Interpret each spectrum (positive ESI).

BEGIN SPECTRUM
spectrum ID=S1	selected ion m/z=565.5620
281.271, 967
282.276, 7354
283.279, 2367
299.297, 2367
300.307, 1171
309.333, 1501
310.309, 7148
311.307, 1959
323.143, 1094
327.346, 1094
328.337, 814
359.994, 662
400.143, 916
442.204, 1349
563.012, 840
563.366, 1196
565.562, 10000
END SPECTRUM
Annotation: [M+H]+ of C36H72N2O2; a weak lead is N-[2-(hexadecanoylamino)ethyl]octadecanamide, CCCCCCCCCCCCCCCCCC(=O)NCCNC(=O)CCCCCCCCCCCCCCC or something close to it. A better scan would help confirm this. Confidence 0.68. Elutes at 543 s.
Assigned peaks: 565.562 = precursor | 311.307 = C19H39N2O+ | 310.309 = C20H40NO+ | 299.297 = C19H39O2+ | 282.276 = C18H36NO+
Chance of each structure for C36H72N2O2 [M+H]+: N-[2-(hexadecanoylamino)ethyl]octadecanamide, CCCCCCCCCCCCCCCCCC(=O)NCCNC(=O)CCCCCCCCCCCCCCC 0.68 | other 0.32

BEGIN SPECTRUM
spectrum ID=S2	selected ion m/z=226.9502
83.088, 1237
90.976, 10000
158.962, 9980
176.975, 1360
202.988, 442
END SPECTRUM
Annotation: Probably not a sample metabolite as such: salt cluster ion, C3HO4F3Na3+. Confidence 0.97. Elutes at 596 s.

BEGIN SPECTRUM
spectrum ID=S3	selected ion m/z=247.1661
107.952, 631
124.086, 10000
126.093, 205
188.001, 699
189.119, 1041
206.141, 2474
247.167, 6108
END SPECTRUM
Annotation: Tentative composition C12H19N6+. A better scan would help confirm this. Confidence 0.90. Elutes at 591 s.
Assigned peaks: 247.167 = precursor | 206.141 = C10H16N5+ | 124.086 = C6H10N3+

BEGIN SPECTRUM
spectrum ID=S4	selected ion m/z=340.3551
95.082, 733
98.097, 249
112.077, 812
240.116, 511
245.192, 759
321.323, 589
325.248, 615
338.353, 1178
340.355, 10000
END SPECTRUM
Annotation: Tentative composition C22H46NO+. A better scan would help confirm this. Elutes at 519 s.

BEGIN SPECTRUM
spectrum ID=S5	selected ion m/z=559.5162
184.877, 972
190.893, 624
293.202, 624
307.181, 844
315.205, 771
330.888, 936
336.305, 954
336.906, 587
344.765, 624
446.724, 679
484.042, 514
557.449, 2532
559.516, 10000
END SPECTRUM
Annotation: Composition C34H68N2NaO2+; not identified further. This ion alone may not settle the call. Elutes at 513 s.

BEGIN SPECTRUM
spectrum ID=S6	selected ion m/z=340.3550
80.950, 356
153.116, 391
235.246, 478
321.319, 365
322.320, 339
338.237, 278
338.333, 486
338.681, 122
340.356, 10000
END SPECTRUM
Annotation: Composition C22H46NO+; not identified further. A better scan would help confirm this. Elutes at 518 s.

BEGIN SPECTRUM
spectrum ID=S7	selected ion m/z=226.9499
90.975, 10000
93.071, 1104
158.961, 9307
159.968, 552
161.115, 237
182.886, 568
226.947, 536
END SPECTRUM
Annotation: Likely inorganic or metal-containing ion. Confidence 0.80. Elutes at 594 s.

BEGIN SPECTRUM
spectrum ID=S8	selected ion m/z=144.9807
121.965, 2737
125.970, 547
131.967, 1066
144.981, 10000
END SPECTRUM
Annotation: Tentative composition C2H7ClO3P+. Elutes at 591 s.

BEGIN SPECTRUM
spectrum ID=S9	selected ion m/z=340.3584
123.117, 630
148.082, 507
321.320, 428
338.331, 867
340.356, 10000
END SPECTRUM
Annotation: Composition C22H46NO+; not identified further. A better scan would help confirm this. Elutes at 520 s.

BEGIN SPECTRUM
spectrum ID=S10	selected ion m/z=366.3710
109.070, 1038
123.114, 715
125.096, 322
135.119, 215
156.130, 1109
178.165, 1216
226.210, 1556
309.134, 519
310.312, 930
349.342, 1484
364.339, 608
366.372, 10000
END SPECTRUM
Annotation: Tentative composition C24H48NO+. The call may need more than this one scan. Elutes at 537 s.

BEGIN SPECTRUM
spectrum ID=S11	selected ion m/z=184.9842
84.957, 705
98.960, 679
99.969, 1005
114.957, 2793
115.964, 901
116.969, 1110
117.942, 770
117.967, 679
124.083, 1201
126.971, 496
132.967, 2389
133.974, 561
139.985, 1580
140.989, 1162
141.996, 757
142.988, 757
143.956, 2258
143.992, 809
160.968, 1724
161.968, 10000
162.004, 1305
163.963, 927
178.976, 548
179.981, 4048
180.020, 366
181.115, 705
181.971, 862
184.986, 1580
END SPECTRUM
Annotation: Likely inorganic or metal-containing ion. Confidence 0.80. Elutes at 598 s.

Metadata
Source: Staphylococcus aureus
MS platform: maXis
Sample: extract: ethyl acetate/methanol 50/50, SPE Oasis HLB; clinical group: atopic dermatitis; material: bacterial isolate extract
Data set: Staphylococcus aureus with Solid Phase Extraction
Tags: metabolomics, LC-MS
